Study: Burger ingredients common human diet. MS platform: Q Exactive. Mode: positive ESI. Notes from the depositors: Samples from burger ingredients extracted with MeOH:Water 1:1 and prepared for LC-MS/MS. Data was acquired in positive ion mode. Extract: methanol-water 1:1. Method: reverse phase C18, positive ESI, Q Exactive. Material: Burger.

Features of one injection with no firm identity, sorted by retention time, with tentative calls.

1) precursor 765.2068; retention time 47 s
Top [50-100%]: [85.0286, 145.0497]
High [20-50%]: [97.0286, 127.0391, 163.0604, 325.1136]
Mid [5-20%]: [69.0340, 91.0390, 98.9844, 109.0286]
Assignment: Fragments with one fitting formula: 163.0604 C6H11O5+, 145.0497 C6H9O4+, 127.0391 C6H7O3+, 109.0286 C6H5O2+, 97.0286 C5H5O2+, 91.0390 C3H7O3+, 85.0286 C4H5O2+, 69.0340 C4H5O+. Possible markers: 163.0604 (hexose oxonium). No confident formula. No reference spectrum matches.

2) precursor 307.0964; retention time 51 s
Top [50-100%]: [88.0395 [C3H6NO2+], 130.0500 [C5H8NO3+ loss of C6H11NO3S], 217.0822 [C8H13N2O5+ loss of C3H6OS]]
High [20-50%]: [84.0446 [C4H6NO+]]
Mid [5-20%]: [154.0500 [C7H8NO3+ loss of C4H11NO3S], 178.0534 [C6H12NO3S+ loss of C5H7NO3], 200.0556 [C8H10NO5+ loss of C3H9NOS]]
Low [0-5%]: [199.0715]
Assignment: [M+H]+ of C11H18N2O6S; best candidate, uncertain: Glutamyl-S-(C3H5)-Cysteine sulfoxide, CC=C[S+]([O-])CC(NC(=O)CCC(N)C(=O)O)C(=O)O. Likely class: Carboxylic acids and derivatives.
Possible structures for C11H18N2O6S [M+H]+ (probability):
- Glutamyl-S-(C3H5)-Cysteine sulfoxide, CC=C[S+]([O-])CC(NC(=O)CCC(N)C(=O)O)C(=O)O, p=60%
- other, p=40%

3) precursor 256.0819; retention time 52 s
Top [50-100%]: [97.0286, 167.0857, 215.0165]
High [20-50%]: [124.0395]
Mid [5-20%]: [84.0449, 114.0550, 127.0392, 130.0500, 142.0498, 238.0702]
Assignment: Best ion formula, uncertain: C11H14NO6+. Much of the strong signal is not assigned to this ion.

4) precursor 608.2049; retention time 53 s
Top [50-100%]: [152.0568 [C5H6N5O+]]
High [20-50%]: [194.0675 [C7H8N5O2+], 314.1100 [C11H16N5O6+]]
Mid [5-20%]: [85.0287 [C4H5O2+], 176.0570 [C7H6N5O+], 278.0887 [C11H12N5O4+], 296.0993 [C11H14N5O5+], 476.1627 [C17H26N5O11+ loss of C5H8O4]]
Low [0-5%]: [218.0689, 260.0777]
Assignment: Likely formula C22H33N5O15 ([M+H]+, ion C22H34N5O15+).

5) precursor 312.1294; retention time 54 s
Top [50-100%]: [69.0339 [C4H5O+], 130.0500 [C5H8NO3+ loss of C6H14O6]]
High [20-50%]: [84.0446 [C4H6NO+], 99.0442 [C5H7O2+], 129.0547 [C6H9O3+ loss of C5H13NO6], 147.0653 [C6H11O4+ loss of C5H11NO5], 165.0760 [C6H13O5+ loss of C5H9NO4], 183.0865 [C6H15O6+ loss of C5H7NO3]]
Mid [5-20%]: [83.0492 [C5H7O+], 111.0443 [C6H7O2+]]
Assignment: [M+H]+ of C11H21NO9; best candidate, uncertain: NC(CCC(=O)OCC(O)C(O)C(O)C(O)CO)C(=O)O. Likely class: Carboxylic acids and derivatives.
Possible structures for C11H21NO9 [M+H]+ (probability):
- NC(CCC(=O)OCC(O)C(O)C(O)C(O)CO)C(=O)O, p=62%
- other, p=38%

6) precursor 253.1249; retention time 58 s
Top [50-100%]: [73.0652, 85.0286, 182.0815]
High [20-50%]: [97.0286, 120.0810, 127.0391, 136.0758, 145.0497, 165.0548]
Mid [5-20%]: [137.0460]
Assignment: Fragments with one fitting formula: 97.0286 C5H5O2+, 85.0286 C4H5O2+, 73.0652 C4H9O+. No confident formula. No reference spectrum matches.

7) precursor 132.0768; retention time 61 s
Top [50-100%]: [86.0966, 90.0551 [C3H8NO2+ loss of CH2N2], 132.0769 [C4H10N3O2+ precursor]]
Low [0-5%]: [69.0703, 72.9375, 87.0555, 113.9638, 114.0663]
Assignment: [M+H]+ of C4H9N3O2, probably Creatine, CN(CC(=O)O)C(=N)N. Likely class: Carboxylic acids and derivatives.
Possible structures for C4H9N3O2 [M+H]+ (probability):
- Creatine, CN(CC(=O)O)C(=N)N, p=87%
- other, p=13%

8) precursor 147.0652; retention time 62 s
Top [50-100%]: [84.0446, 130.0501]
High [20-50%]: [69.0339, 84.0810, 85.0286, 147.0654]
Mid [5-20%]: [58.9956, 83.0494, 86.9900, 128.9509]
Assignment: Neutral losses: CH2O2 + H2O to 83.0494. Fragments with one fitting formula: 85.0286 C4H5O2+, 84.0810 C5H10N+, 84.0446 C4H6NO+, 83.0494 C5H7O+, 69.0339 C4H5O+. Possible markers: 84.0810 (lysine or pipecolate immonium), 84.0446 (glutamate or glutamine fragment). No confident formula. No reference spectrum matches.

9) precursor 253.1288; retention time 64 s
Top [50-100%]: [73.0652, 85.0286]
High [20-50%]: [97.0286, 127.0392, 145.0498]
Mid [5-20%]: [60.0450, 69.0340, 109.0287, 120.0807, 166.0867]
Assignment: Neutral losses: C6H12O6 to 73.0652. Fragments with one fitting formula: 166.0867 C9H12NO2+, 120.0807 C8H10N+, 73.0652 C4H9O+. No confident formula. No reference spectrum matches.

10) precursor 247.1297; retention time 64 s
Top [50-100%]: [86.0966 [C5H12N+ loss of C5H7NO5], 88.0395 [C3H6NO2+ loss of C7H13NO3], 104.0529, 116.0707 [C5H10NO2+ loss of C5H9NO3], 132.1021 [C6H14NO2+ loss of C4H5NO3], 201.1236 [C9H17N2O3+ loss of CH2O2]]
High [20-50%]: [72.0812 [C4H10N+ loss of C6H9NO5], 118.0863 [C5H12NO2+ loss of C5H7NO3], 141.1023 [C7H13N2O+ loss of C3H6O4], 212.0920 [C10H14NO4+ loss of H2O + NH3]]
Assignment: Tentatively Asp-Ile, CCC(C)C(NC(=O)C(N)CC(=O)O)C(=O)O or a related isomer (C10H18N2O5, [M+H]+). Likely class: Carboxylic acids and derivatives.
Possible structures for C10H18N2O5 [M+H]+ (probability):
- Asp-Ile, CCC(C)C(NC(=O)C(N)CC(=O)O)C(=O)O, p=63%
- aspartylleucine, CC(C)CC(NC(=O)C(N)CC(=O)O)C(=O)O, p=11%
- other, p=26%

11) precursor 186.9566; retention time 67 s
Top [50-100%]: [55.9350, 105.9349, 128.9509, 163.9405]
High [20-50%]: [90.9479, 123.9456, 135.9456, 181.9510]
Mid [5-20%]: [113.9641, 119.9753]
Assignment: Reads as inorganic or metal-containing ion.

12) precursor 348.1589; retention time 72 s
Top [50-100%]: [116.0708 [C5H10NO2+], 157.0974 [C7H13N2O2+ loss of C7H13NO3S], 205.1009 [C8H17N2O2S+ loss of C6H9NO3]]
Mid [5-20%]: [70.0655 [C4H8N+], 74.0605 [C3H8NO+], 86.0966 [C5H12N+], 101.0710 [C4H9N2O+], 113.0711 [C5H9N2O+], 217.0820 [C8H13N2O5+ loss of C6H13NS], 233.0958 [C9H17N2O3S+ loss of C5H9NO2]]
Assignment: Tentatively Thr-Met-Pro, CSCCC(NC(=O)C(N)C(C)O)C(=O)N1CCCC1C(=O)O or a related isomer (C14H25N3O5S, [M+H]+). Likely class: Carboxylic acids and derivatives.
Possible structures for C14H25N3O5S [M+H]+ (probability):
- Thr-Met-Pro, CSCCC(NC(=O)C(N)C(C)O)C(=O)N1CCCC1C(=O)O, p=53%
- other, p=47%

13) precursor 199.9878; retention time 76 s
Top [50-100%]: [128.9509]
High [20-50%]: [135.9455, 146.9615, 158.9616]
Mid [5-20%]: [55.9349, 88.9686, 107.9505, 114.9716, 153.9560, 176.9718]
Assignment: Reads as inorganic or metal-containing ion.

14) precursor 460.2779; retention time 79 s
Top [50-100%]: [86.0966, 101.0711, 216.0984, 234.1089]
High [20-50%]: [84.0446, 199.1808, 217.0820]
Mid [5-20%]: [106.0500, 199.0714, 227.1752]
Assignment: Fragments with one fitting formula: 106.0500 C3H8NO3+, 101.0711 C4H9N2O+, 86.0966 C5H12N+, 84.0446 C4H6NO+. Possible markers: 86.0966 (leucine or isoleucine immonium), 84.0446 (glutamate or glutamine fragment). No confident formula. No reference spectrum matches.

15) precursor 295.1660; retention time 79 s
Top [50-100%]: [86.0966 [C5H12N+]]
High [20-50%]: [120.0810 [C8H10N+ loss of C7H13NO4], 166.0865 [C9H12NO2+ loss of C6H11NO2], 231.1132 [C13H15N2O2+ loss of C2H8O2]]
Mid [5-20%]: [84.0446 [C4H6NO+], 136.0759 [C8H10NO+ loss of C7H13NO3], 182.0816 [C9H12NO3+ loss of C6H11NO], 277.1186]
Low [0-5%]: [102.0552 [C4H8NO2+ loss of C11H15NO2], 295.1652 [C15H23N2O4+ precursor]]
Assignment: Tentatively H-Leu-Tyr-OH, CC(C)CC(N)C(=O)NC(Cc1ccc(O)cc1)C(=O)O or a related isomer (C15H22N2O4, [M+H]+). Likely class: Carboxylic acids and derivatives.
Possible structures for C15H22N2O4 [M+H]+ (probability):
- H-Leu-Tyr-OH, CC(C)CC(N)C(=O)NC(Cc1ccc(O)cc1)C(=O)O, p=56%
- Ile-Tyr, CCC(C)C(N)C(=O)NC(Cc1ccc(O)cc1)C(=O)O, p=11%
- other, p=33%
